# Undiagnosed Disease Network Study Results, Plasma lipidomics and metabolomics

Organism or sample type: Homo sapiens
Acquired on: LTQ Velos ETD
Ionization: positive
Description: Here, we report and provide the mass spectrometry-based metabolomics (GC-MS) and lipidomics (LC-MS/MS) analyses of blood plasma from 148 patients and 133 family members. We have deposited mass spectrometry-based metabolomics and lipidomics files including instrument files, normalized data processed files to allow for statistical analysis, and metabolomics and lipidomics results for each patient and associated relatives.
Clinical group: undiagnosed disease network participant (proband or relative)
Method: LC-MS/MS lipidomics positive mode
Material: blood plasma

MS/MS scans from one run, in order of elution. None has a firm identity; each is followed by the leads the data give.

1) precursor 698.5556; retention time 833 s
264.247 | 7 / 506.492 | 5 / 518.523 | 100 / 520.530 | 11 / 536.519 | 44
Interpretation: Reads as inorganic or metal-containing ion. (p = 0.80)

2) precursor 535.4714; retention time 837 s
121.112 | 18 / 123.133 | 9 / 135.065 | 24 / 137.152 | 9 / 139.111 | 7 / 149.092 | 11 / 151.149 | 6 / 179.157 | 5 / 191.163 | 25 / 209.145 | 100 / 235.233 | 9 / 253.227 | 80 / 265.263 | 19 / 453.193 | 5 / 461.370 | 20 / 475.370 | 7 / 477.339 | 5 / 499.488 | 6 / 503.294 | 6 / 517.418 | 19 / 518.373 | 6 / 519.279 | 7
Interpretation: Ion formula C34H63O4+; adduct and structure open. This scan alone may not settle the call. Some main peaks are unassigned, so the spectrum may be mixed.

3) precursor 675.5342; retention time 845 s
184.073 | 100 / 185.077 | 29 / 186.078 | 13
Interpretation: Best ion formula, uncertain: C37H74N2O6P+. What was isolated is the M+2 isotope of that ion. (p = 0.50)

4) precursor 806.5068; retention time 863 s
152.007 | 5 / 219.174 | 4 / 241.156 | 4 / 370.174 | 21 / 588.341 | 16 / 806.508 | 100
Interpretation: Tentatively CC(C)Cc1cc(Cn2c(=O)n(Cc3cc(CC(C)C)c(O)c(C(C)(C)C)c3)c(=O)n(Cc3cc(CC(C)C)c(O)c(C(C)(C)C)c3)c2=O)cc(C(C)(C)C)c1O or a related isomer (C48H69N3O6, [M+Na]+). Likely class: Benzene and substituted derivatives. (p = 0.51).
Structure candidates for C48H69N3O6 [M+Na]+, most likely first: Irganox 3114, CC(C)(C)c1cc(Cn2c(=O)n(Cc3cc(C(C)(C)C)c(O)c(C(C)(C)C)c3)c(=O)n(Cc3cc(C(C)(C)C)c(O)c(C(C)(C)C)c3)c2=O)cc(C(C)(C)C)c1O, p=30%; CC(C)Cc1cc(Cn2c(=O)n(Cc3cc(CC(C)C)c(O)c(C(C)(C)C)c3)c(=O)n(Cc3cc(CC(C)C)c(O)c(C(C)(C)C)c3)c2=O)cc(C(C)(C)C)c1O, p=3%; none of these, p=67%
Peaks: 152.007 C3H3N3NaO3+; 219.174 C15H23O+; 241.156 C15H22NaO+; 370.174 C18H25N3NaO4+; 806.508 C48H69N3NaO6+ (precursor)

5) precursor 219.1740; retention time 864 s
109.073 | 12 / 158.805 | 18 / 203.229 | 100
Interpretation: Best ion formula, uncertain: C15H23O+. This scan alone may not settle the call. Some main peaks are unassigned, so the spectrum may be mixed.

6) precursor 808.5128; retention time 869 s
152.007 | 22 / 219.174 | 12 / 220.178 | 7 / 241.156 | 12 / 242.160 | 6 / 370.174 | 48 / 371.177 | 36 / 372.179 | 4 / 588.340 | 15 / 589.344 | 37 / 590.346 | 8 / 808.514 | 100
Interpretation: Best ion formula, uncertain: C48H69N3NaO6+. What was isolated is the M+2 isotope of that ion. (p = 0.70)

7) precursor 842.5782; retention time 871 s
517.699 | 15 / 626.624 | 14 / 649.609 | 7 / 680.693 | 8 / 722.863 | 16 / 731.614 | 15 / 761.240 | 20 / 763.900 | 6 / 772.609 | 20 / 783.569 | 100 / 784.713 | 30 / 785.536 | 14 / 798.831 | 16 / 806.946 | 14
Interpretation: Best ion formula, uncertain: C50H76N5O6+. This ion alone may not settle the call.

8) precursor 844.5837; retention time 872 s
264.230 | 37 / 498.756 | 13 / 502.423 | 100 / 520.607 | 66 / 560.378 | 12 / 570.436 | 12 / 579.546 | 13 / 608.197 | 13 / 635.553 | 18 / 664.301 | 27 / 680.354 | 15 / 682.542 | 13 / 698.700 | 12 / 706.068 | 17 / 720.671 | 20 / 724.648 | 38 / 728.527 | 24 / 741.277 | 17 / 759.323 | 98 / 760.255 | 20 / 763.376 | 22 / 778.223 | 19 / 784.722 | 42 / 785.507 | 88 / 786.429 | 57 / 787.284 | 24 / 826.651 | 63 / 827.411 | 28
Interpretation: Best ion formula, uncertain: C49H83NO8P+. This scan alone may not settle the call.

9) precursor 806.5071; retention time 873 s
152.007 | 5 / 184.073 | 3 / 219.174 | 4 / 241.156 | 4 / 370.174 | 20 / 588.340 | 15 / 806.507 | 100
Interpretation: Tentatively CC(C)Cc1cc(Cn2c(=O)n(Cc3cc(CC(C)C)c(O)c(C(C)(C)C)c3)c(=O)n(Cc3cc(CC(C)C)c(O)c(C(C)(C)C)c3)c2=O)cc(C(C)(C)C)c1O or a related isomer (C48H69N3O6, [M+Na]+). (p = 0.51).
Structure candidates for C48H69N3O6 [M+Na]+, most likely first: Irganox 3114, CC(C)(C)c1cc(Cn2c(=O)n(Cc3cc(C(C)(C)C)c(O)c(C(C)(C)C)c3)c(=O)n(Cc3cc(C(C)(C)C)c(O)c(C(C)(C)C)c3)c2=O)cc(C(C)(C)C)c1O, p=30%; CC(C)Cc1cc(Cn2c(=O)n(Cc3cc(CC(C)C)c(O)c(C(C)(C)C)c3)c(=O)n(Cc3cc(CC(C)C)c(O)c(C(C)(C)C)c3)c2=O)cc(C(C)(C)C)c1O, p=3%; none of these, p=67%
Peaks: 152.007 C3H3N3NaO3+; 184.073 C10H11NNaO+; 219.174 C15H23O+; 241.156 C15H22NaO+; 370.174 C18H25N3NaO4+; 588.340 C33H47N3NaO5+; 806.507 C48H69N3NaO6+ (precursor)

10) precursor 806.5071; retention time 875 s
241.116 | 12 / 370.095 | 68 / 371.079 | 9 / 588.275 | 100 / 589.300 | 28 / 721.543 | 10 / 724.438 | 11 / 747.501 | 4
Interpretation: Best ion formula, uncertain: C48H69N3NaO6+. This scan alone may not settle the call.

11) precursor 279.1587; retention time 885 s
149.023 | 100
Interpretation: Likely formula C16H22O4 ([M+H]+, ion C16H23O4+). Likely class: Benzene and substituted derivatives. (p = 0.77).
Structure candidates for C16H22O4 [M+H]+, most likely first: Dibutyl phthalate, CCCCOC(=O)c1ccccc1C(=O)OCCCC, p=29%; Diisobutyl phthalate, CC(C)COC(=O)c1ccccc1C(=O)OCC(C)C, p=8%; Octyl hydrogen phthalate, CCCCCCCCOC(=O)c1ccccc1C(=O)O, p=6%; none of these, p=57%
Peaks: 149.023 C8H5O3+

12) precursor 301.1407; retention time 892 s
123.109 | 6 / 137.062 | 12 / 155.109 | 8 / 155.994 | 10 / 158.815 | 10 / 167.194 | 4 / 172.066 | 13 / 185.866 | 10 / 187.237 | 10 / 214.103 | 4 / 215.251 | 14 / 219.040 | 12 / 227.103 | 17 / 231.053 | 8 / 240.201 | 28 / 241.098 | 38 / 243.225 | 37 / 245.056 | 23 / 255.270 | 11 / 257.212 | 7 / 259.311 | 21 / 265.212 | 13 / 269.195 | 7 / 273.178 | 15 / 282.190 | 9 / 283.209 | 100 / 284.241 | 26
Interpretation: Best ion formula, uncertain: C16H22NaO4+. This scan alone may not settle the call. Some main peaks are unassigned, so the spectrum may be mixed.

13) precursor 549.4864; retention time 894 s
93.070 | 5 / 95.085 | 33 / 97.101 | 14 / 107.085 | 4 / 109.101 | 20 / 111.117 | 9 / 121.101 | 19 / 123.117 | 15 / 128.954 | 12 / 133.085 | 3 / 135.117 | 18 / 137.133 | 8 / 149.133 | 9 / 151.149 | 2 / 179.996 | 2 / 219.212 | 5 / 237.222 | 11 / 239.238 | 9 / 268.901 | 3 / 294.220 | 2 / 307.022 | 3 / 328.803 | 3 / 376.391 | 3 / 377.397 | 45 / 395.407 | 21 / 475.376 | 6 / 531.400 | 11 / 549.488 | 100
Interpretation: Ion formula C35H65O4+; adduct and structure open. (p = 0.99).
Peaks: 93.070 C7H9+; 95.085 C7H11+; 97.101 C7H13+; 107.085 C8H11+; 109.101 C8H13+; 111.117 C8H15+; 121.101 C9H13+; 123.117 C9H15+; 135.117 C10H15+; 137.133 C10H17+; 149.133 C11H17+; 151.149 C11H19+; 549.488 C35H65O4+ (precursor)

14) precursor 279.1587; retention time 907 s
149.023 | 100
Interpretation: Likely formula C16H22O4 ([M+H]+, ion C16H23O4+). (p = 0.82).
Structure candidates for C16H22O4 [M+H]+, most likely first: Dibutyl phthalate, CCCCOC(=O)c1ccccc1C(=O)OCCCC, p=29%; Diisobutyl phthalate, CC(C)COC(=O)c1ccccc1C(=O)OCC(C)C, p=9%; Octyl hydrogen phthalate, CCCCCCCCOC(=O)c1ccccc1C(=O)O, p=6%; none of these, p=56%
Peaks: 149.023 C8H5O3+

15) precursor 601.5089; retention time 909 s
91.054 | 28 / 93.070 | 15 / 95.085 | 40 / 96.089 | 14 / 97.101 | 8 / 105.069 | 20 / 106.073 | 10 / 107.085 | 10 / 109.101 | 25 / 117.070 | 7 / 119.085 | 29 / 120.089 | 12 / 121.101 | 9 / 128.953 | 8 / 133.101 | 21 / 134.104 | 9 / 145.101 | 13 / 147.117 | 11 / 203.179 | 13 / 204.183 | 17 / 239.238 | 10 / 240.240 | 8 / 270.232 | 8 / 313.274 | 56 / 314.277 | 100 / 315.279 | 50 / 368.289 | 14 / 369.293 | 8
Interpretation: Low-mass fragments fit 147.117 C11H15+, 145.101 C11H13+, 133.101 C10H13+, 121.101 C9H13+, 119.085 C9H11+, 117.070 C9H9+, 109.101 C8H13+, 107.085 C8H11+, 105.069 C8H9+, 97.101 C7H13+, 95.085 C7H11+, 93.070 C7H9+, 91.054 C7H7+. No confident formula. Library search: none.
